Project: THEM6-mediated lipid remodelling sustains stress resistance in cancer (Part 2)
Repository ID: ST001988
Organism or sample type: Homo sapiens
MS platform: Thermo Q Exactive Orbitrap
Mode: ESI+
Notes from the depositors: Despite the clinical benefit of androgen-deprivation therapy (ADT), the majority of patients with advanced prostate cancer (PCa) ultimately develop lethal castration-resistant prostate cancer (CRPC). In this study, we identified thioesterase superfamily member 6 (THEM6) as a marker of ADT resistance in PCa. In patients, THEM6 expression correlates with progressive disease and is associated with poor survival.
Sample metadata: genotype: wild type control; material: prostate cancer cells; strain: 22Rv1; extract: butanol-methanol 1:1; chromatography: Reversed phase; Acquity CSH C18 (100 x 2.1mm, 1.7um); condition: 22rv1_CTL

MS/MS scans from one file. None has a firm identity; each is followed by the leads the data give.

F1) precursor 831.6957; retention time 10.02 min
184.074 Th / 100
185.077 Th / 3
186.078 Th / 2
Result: Ion formula probably C47H96N2O7P+. A better scan would help confirm this. Confidence 0.75.
Annotated peaks: 184.074 C5H15NO4P+

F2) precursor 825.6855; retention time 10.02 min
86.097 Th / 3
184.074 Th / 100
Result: Ion formula probably C48H94N2O6P+. Confidence 0.66.
Annotated peaks: 184.074 C5H15NO4P+

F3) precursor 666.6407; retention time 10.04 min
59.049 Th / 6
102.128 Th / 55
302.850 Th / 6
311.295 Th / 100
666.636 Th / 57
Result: Ion formula probably C42H84NO4+. Confidence 0.76.
Annotated peaks: 666.636 precursor | 311.295 C20H39O2+ | 102.128 C6H16N+ | 59.049 C3H7O+
